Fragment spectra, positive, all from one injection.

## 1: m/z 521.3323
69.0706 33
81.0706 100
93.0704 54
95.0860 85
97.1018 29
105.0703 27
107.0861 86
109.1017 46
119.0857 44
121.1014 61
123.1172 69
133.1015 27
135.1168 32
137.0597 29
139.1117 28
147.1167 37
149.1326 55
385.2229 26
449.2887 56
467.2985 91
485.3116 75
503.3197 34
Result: Likely formula C26H48O10 ([M+H]+, ion C26H49O10+). Energy setting: 27.5.
Peak assignments: m/z 69.0706 C5H9+; m/z 81.0706 C6H9+; m/z 93.0704 C7H9+; m/z 95.0860 C7H11+; m/z 97.1018 C7H13+; m/z 105.0703 C8H9+; m/z 107.0861 C8H11+; m/z 109.1017 C8H13+; m/z 119.0857 C9H11+; m/z 121.1014 C9H13+; m/z 123.1172 C9H15+; m/z 133.1015 C10H13+; m/z 135.1168 C10H15+; m/z 137.0597 C8H9O2+; m/z 139.1117 C9H15O+; m/z 147.1167 C11H15+; m/z 149.1326 C11H17+; m/z 485.3116 C26H45O8+ loss of 2 H2O

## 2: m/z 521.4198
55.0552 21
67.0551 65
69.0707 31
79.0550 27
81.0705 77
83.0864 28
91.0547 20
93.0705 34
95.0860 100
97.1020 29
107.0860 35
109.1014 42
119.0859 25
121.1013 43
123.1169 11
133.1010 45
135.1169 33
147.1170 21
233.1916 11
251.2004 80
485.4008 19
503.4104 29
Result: Likely formula C32H56O5 ([M+H]+, ion C32H57O5+). Energy setting: 27.5.
Peak assignments: m/z 55.0552 C4H7+; m/z 67.0551 C5H7+; m/z 69.0707 C5H9+; m/z 79.0550 C6H7+; m/z 81.0705 C6H9+; m/z 83.0864 C6H11+; m/z 91.0547 C7H7+; m/z 93.0705 C7H9+; m/z 95.0860 C7H11+; m/z 97.1020 C7H13+; m/z 107.0860 C8H11+; m/z 109.1014 C8H13+; m/z 119.0859 C9H11+; m/z 121.1013 C9H13+; m/z 123.1169 C9H15+; m/z 133.1010 C10H13+; m/z 135.1169 C10H15+; m/z 147.1170 C11H15+; m/z 251.2004 C16H27O2+; m/z 503.4104 C32H55O4+ loss of H2O

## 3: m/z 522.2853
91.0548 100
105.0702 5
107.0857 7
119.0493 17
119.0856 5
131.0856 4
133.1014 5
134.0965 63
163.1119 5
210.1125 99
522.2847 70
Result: Candidate ion formulas, none certain: C31H40NO6+ (score 0.87, explains 94%). Assuming C31H40NO6+: main product ions: 210.1125 C11H16NO3+, 163.1119 C11H15O+, 134.0965 C9H12N+, 133.1014 C10H13+, 131.0856 C10H11+, 119.0856 C9H11+, 119.0493 C8H7O+, 107.0857 C8H11+, 105.0702 C8H9+, 91.0548 C7H7+. Energy setting: 27.5.

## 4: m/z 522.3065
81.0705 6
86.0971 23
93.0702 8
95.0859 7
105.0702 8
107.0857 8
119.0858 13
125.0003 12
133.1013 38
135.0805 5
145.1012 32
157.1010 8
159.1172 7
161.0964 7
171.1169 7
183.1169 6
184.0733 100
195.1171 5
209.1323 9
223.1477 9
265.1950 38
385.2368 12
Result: Candidate ion formulas, none certain: C28H44NO8+ (score 0.72, explains 86%). Assuming C28H44NO8+: assigned ions: 385.2368 C24H33O4+, 265.1950 C20H25+, 223.1477 C17H19+, 209.1323 C16H17+, 195.1171 C15H15+, 183.1169 C14H15+, 171.1169 C13H15+, 161.0964 C11H13O+, 159.1172 C12H15+, 157.1010 C12H13+, 145.1012 C11H13+, 135.0805 C9H11O+, 133.1013 C10H13+, 119.0858 C9H11+, 107.0857 C8H11+, 105.0702 C8H9+, 95.0859 C7H11+, 93.0702 C7H9+, 86.0971 C5H12N+, 81.0705 C6H9+. Energy setting: 27.5.

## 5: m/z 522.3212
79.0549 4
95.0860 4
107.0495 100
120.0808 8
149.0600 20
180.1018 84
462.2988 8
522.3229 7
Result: Tentative composition C32H44NO5+. Energy setting: 27.5.
Peak assignments: m/z 79.0549 C6H7+; m/z 107.0495 C7H7O+; m/z 120.0808 C8H10N+; m/z 149.0600 C9H9O2+; m/z 180.1018 C10H14NO2+; m/z 522.3229 C32H44NO5+ (precursor)

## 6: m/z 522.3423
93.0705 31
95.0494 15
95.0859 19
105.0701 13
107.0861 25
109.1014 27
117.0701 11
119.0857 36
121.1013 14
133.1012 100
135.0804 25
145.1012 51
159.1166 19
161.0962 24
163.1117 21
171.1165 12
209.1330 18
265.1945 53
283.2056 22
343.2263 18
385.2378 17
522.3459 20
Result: Tentative composition C29H48NO7+. Energy setting: 27.5.
Peak assignments: m/z 93.0705 C7H9+; m/z 95.0494 C6H7O+; m/z 95.0859 C7H11+; m/z 105.0701 C8H9+; m/z 107.0861 C8H11+; m/z 109.1014 C8H13+; m/z 117.0701 C9H9+; m/z 119.0857 C9H11+; m/z 121.1013 C9H13+; m/z 133.1012 C10H13+; m/z 135.0804 C9H11O+; m/z 145.1012 C11H13+; m/z 159.1166 C12H15+; m/z 161.0962 C11H13O+; m/z 163.1117 C11H15O+; m/z 171.1165 C13H15+; m/z 209.1330 C16H17+; m/z 265.1945 C20H25+; m/z 283.2056 C20H27O+; m/z 343.2263 C22H31O3+; m/z 522.3459 C29H48NO7+ (precursor)

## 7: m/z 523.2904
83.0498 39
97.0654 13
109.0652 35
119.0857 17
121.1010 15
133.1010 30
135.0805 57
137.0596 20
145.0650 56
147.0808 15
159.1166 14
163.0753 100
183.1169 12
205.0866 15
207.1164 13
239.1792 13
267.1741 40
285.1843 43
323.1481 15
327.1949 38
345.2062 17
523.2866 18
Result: Tentative composition C28H43O9+. Energy setting: 27.5.
Peak assignments: m/z 83.0498 C5H7O+; m/z 97.0654 C6H9O+; m/z 109.0652 C7H9O+; m/z 119.0857 C9H11+; m/z 121.1010 C9H13+; m/z 133.1010 C10H13+; m/z 135.0805 C9H11O+; m/z 137.0596 C8H9O2+; m/z 145.0650 C10H9O+; m/z 147.0808 C10H11O+; m/z 159.1166 C12H15+; m/z 163.0753 C10H11O2+; m/z 183.1169 C14H15+; m/z 205.0866 C12H13O3+; m/z 207.1164 C16H15+; m/z 239.1792 C18H23+; m/z 267.1741 C19H23O+; m/z 285.1843 C19H25O2+; m/z 327.1949 C21H27O3+; m/z 345.2062 C21H29O4+; m/z 523.2866 C28H43O9+ (precursor)

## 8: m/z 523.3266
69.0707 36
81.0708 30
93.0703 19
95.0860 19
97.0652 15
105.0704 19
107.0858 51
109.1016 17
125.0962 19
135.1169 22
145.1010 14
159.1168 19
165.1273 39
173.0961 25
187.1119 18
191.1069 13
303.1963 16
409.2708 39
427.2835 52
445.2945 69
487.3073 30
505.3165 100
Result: [M+H]+ of C29H46O8; a weak lead is 20-Hydroxyecdysone 22-acetate, CC(=O)OC(CCC(C)(C)O)C(C)(O)C1CCC2(O)C3=CC(=O)C4CC(O)C(O)CC4(C)C3CCC12C or something close to it. Likely class: Steroids and steroid derivatives. Energy setting: 27.5.
Peak assignments: m/z 69.0707 C5H9+; m/z 81.0708 C6H9+; m/z 93.0703 C7H9+; m/z 95.0860 C7H11+; m/z 97.0652 C6H9O+; m/z 105.0704 C8H9+; m/z 107.0858 C8H11+; m/z 109.1016 C8H13+; m/z 125.0962 C8H13O+; m/z 135.1169 C10H15+; m/z 145.1010 C11H13+; m/z 159.1168 C12H15+; m/z 165.1273 C11H17O+; m/z 173.0961 C12H13O+; m/z 187.1119 C13H15O+; m/z 191.1069 C12H15O2+; m/z 303.1963 C19H27O3+; m/z 427.2835 C27H39O4+ loss of C2H8O4; m/z 445.2945 C27H41O5+ loss of C2H6O3; m/z 487.3073 C29H43O6+ loss of 2 H2O; m/z 505.3165 C29H45O7+ loss of H2O
Chance of each structure for C29H46O8 [M+H]+: 0.21 20-Hydroxyecdysone 22-acetate, CC(=O)OC(CCC(C)(C)O)C(C)(O)C1CCC2(O)C3=CC(=O)C4CC(O)C(O)CC4(C)C3CCC12C; 0.11 Viticosterone E, CC(=O)OC(C)(C)CCC(O)C(C)(O)C1CCC2(O)C3=CC(=O)C4CC(O)C(O)CC4(C)C3CCC12C; 0.06 3-O-Acetyl-20-hydroxyecdysone, CC(=O)OC1CC2C(=O)C=C3C(CCC4(C)C(C(C)(O)C(O)CCC(C)(C)O)CCC34O)C2(C)CC1O; 0.06 2-O-Acetyl-20-hydroxyecdysone, CC(=O)OC1CC2(C)C(CC1O)C(=O)C=C1C2CCC2(C)C(C(C)(O)C(O)CCC(C)(C)O)CCC12O; 0.56 other

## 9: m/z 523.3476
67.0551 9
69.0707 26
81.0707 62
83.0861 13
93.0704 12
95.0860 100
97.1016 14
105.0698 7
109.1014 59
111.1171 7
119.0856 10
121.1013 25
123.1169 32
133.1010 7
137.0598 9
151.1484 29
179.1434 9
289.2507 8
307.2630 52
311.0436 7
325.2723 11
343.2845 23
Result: Likely formula C26H50O10 ([M+H]+, ion C26H51O10+). Energy setting: 27.5.
Peak assignments: m/z 67.0551 C5H7+; m/z 69.0707 C5H9+; m/z 81.0707 C6H9+; m/z 83.0861 C6H11+; m/z 93.0704 C7H9+; m/z 95.0860 C7H11+; m/z 97.1016 C7H13+; m/z 105.0698 C8H9+; m/z 109.1014 C8H13+; m/z 111.1171 C8H15+; m/z 119.0856 C9H11+; m/z 121.1013 C9H13+; m/z 123.1169 C9H15+; m/z 133.1010 C10H13+; m/z 137.0598 C8H9O2+; m/z 151.1484 C11H19+; m/z 179.1434 C12H19O+; m/z 343.2845 C20H39O4+
Chance of each structure for C26H50O10 [M+H]+: 0.38 polysorbate 20, CCCCCCCCCCCC(=O)OCCOCC(OCCO)C1OCC(OCCO)C1OCCO; 0.62 other

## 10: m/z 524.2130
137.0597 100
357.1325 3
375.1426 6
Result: Likely formula C25H30O11 ([M+NH4]+, ion C25H34NO11+). Energy setting: 27.5.
Peak assignments: m/z 137.0597 C8H9O2+

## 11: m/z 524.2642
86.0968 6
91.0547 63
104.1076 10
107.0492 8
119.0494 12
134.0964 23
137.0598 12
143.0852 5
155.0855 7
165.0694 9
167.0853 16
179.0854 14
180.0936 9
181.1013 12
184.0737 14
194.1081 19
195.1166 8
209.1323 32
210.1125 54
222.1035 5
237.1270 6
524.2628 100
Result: Tentative composition C30H38NO7+. Energy setting: 27.5.
Peak assignments: m/z 86.0968 C5H12N+; m/z 91.0547 C7H7+; m/z 104.1076 C5H14NO+; m/z 107.0492 C7H7O+; m/z 119.0494 C8H7O+; m/z 134.0964 C9H12N+; m/z 137.0598 C8H9O2+; m/z 143.0852 C11H11+; m/z 155.0855 C12H11+; m/z 165.0694 C13H9+; m/z 167.0853 C13H11+; m/z 179.0854 C14H11+; m/z 180.0936 C14H12+•; m/z 181.1013 C14H13+; m/z 184.0737 C9H12O4+•; m/z 195.1166 C15H15+; m/z 209.1323 C16H17+; m/z 210.1125 C11H16NO3+; m/z 237.1270 C17H17O+; m/z 524.2628 C30H38NO7+ (precursor)
Chance of each structure for C30H37NO7 [M+H]+: 0.20 19,20-Epoxycytochalasin Q, CC(=O)OC1C2OC2C(C)(O)C(=O)C(C)CC=CC2C3OC3(C)C(C)C3C(Cc4ccccc4)NC(=O)C213; 0.06 19,20-Epoxycytochalasin D, C=C1C(C)C2C(Cc3ccccc3)NC(=O)C23C(C=CCC(C)C(=O)C(C)(O)C2OC2C3OC(C)=O)C1O; 0.05 HY-N8385, CC(=O)OC1C2OC2C(C)(O)C(=O)C(C)CC=CC2C(O)C(C)=C(C)C3C(Cc4ccccc4)NC(=O)C213; 0.69 other

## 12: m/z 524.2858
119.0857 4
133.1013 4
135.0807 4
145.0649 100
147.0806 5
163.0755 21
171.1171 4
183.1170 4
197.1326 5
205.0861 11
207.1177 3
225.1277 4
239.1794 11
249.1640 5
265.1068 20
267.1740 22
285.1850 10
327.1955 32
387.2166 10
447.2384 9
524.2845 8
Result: Tentative composition C27H42NO9+. Energy setting: 27.5.
Peak assignments: m/z 145.0649 C10H9O+; m/z 147.0806 C10H11O+; m/z 163.0755 C10H11O2+; m/z 197.1326 C15H17+; m/z 205.0861 C12H13O3+; m/z 239.1794 C18H23+; m/z 249.1640 C19H21+; m/z 265.1068 C14H17O5+; m/z 267.1740 C19H23O+; m/z 285.1850 C19H25O2+; m/z 327.1955 C21H27O3+; m/z 387.2166 C23H31O5+; m/z 447.2384 C25H35O7+ loss of C2H7NO2; m/z 524.2845 C27H42NO9+ (precursor)

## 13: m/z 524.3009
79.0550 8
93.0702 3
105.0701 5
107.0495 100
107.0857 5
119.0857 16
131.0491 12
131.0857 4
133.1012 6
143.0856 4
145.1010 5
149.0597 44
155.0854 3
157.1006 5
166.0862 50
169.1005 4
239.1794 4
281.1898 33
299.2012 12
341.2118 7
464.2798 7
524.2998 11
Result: Tentative composition C31H42NO6+. Energy setting: 27.5.
Peak assignments: m/z 79.0550 C6H7+; m/z 105.0701 C8H9+; m/z 107.0495 C7H7O+; m/z 107.0857 C8H11+; m/z 119.0857 C9H11+; m/z 131.0491 C9H7O+; m/z 133.1012 C10H13+; m/z 145.1010 C11H13+; m/z 149.0597 C9H9O2+; m/z 157.1006 C12H13+; m/z 166.0862 C9H12NO2+; m/z 169.1005 C13H13+; m/z 281.1898 C20H25O+; m/z 299.2012 C20H27O2+; m/z 341.2118 C22H29O3+; m/z 464.2798 C29H38NO4+ loss of C2H4O2; m/z 524.2998 C31H42NO6+ (precursor)

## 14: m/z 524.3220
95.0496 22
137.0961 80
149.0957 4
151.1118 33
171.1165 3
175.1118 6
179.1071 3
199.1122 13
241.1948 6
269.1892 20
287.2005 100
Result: Tentative composition C28H46NO8+. Energy setting: 27.5.
Peak assignments: m/z 95.0496 C6H7O+; m/z 137.0961 C9H13O+; m/z 151.1118 C10H15O+; m/z 175.1118 C12H15O+; m/z 199.1122 C14H15O+; m/z 241.1948 C18H25+; m/z 287.2005 C19H27O2+

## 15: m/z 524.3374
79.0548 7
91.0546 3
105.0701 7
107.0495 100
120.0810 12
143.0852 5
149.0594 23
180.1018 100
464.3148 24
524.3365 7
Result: Tentative composition C32H46NO5+. Energy setting: 27.5.
Peak assignments: m/z 79.0548 C6H7+; m/z 105.0701 C8H9+; m/z 107.0495 C7H7O+; m/z 120.0810 C8H10N+; m/z 143.0852 C11H11+; m/z 149.0594 C9H9O2+; m/z 180.1018 C10H14NO2+; m/z 524.3365 C32H46NO5+ (precursor)

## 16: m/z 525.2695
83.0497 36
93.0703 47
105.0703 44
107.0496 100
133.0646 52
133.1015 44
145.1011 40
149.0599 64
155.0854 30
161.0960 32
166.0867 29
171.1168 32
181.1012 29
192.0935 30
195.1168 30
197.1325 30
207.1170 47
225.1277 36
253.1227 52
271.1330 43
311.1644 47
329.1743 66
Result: Likely formula C27H40O10 ([M+H]+, ion C27H41O10+). Energy setting: 27.5.
Peak assignments: m/z 83.0497 C5H7O+; m/z 93.0703 C7H9+; m/z 105.0703 C8H9+; m/z 107.0496 C7H7O+; m/z 133.0646 C9H9O+; m/z 133.1015 C10H13+; m/z 145.1011 C11H13+; m/z 149.0599 C9H9O2+; m/z 155.0854 C12H11+; m/z 161.0960 C11H13O+; m/z 171.1168 C13H15+; m/z 181.1012 C14H13+; m/z 192.0935 C15H12+•; m/z 195.1168 C15H15+; m/z 197.1325 C15H17+; m/z 207.1170 C16H15+; m/z 225.1277 C16H17O+; m/z 253.1227 C17H17O2+; m/z 271.1330 C17H19O3+; m/z 329.1743 C20H25O4+

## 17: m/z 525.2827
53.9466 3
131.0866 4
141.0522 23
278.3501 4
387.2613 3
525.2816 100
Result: Tentative composition C29H42NaO7+. Energy setting: 27.5.
Peak assignments: m/z 131.0866 C10H11+; m/z 141.0522 C5H10NaO3+; m/z 525.2816 C29H42NaO7+ (precursor)

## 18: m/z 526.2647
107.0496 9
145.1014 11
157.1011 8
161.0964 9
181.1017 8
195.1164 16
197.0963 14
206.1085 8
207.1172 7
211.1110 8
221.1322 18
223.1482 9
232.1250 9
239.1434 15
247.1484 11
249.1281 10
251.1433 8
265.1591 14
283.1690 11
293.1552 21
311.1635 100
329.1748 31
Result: Likely formula C26H36O10 ([M+NH4]+, ion C26H40NO10+). Energy setting: 27.5.
Peak assignments: m/z 107.0496 C7H7O+; m/z 145.1014 C11H13+; m/z 157.1011 C12H13+; m/z 161.0964 C11H13O+; m/z 181.1017 C14H13+; m/z 195.1164 C15H15+; m/z 197.0963 C14H13O+; m/z 207.1172 C16H15+; m/z 211.1110 C15H15O+; m/z 221.1322 C17H17+; m/z 223.1482 C17H19+; m/z 239.1434 C17H19O+; m/z 247.1484 C19H19+; m/z 249.1281 C18H17O+; m/z 251.1433 C18H19O+; m/z 265.1591 C19H21O+; m/z 283.1690 C19H23O2+; m/z 329.1748 C20H25O4+

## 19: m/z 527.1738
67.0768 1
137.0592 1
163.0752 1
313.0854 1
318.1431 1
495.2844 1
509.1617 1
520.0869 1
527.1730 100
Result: Tentative composition C22H32NaO13+. Energy setting: 27.5.

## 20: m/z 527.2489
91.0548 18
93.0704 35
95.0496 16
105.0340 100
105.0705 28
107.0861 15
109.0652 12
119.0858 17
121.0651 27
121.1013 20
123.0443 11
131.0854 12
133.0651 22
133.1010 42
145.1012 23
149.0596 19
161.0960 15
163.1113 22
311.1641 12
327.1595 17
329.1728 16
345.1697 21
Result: Likely formula C26H38O11 ([M+H]+, ion C26H39O11+). Energy setting: 27.5.
Peak assignments: m/z 91.0548 C7H7+; m/z 93.0704 C7H9+; m/z 95.0496 C6H7O+; m/z 105.0340 C7H5O+; m/z 105.0705 C8H9+; m/z 107.0861 C8H11+; m/z 109.0652 C7H9O+; m/z 119.0858 C9H11+; m/z 121.0651 C8H9O+; m/z 121.1013 C9H13+; m/z 123.0443 C7H7O2+; m/z 131.0854 C10H11+; m/z 133.0651 C9H9O+; m/z 133.1010 C10H13+; m/z 145.1012 C11H13+; m/z 149.0596 C9H9O2+; m/z 161.0960 C11H13O+; m/z 163.1113 C11H15O+; m/z 345.1697 C20H25O5+

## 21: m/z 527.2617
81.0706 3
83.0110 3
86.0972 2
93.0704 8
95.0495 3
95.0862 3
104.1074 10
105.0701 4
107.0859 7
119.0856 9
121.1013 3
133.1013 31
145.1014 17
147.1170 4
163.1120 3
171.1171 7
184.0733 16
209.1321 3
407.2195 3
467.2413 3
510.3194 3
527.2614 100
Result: Mass differences fit C2H4O2 to 467.2413. Small ions: 171.1171 C13H15+, 163.1120 C11H15O+, 147.1170 C11H15+, 145.1014 C11H13+, 133.1013 C10H13+, 121.1013 C9H13+, 119.0856 C9H11+, 107.0859 C8H11+, 105.0701 C8H9+, 104.1074 C5H14NO+, 95.0495 C6H7O+, 93.0704 C7H9+. Often a marker: 104.1074 (choline); isomers are possible. Energy setting: 27.5.

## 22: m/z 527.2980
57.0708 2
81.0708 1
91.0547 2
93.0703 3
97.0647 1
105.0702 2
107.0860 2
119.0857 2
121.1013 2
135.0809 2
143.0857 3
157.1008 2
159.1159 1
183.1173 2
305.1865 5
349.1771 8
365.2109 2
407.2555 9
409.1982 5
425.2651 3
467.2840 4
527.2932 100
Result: Small ions: 143.0857 C11H11+, 135.0809 C9H11O+, 121.1013 C9H13+, 119.0857 C9H11+, 107.0860 C8H11+, 105.0702 C8H9+, 97.0647 C6H9O+, 93.0703 C7H9+, 91.0547 C7H7+. Often a marker: 91.0547 (benzyl or tropylium); isomers are possible. Energy setting: 27.5.

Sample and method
Organism listed for the study: Taxus wallichiana var. chinensis
Instrument: Q Exactive
Dataset: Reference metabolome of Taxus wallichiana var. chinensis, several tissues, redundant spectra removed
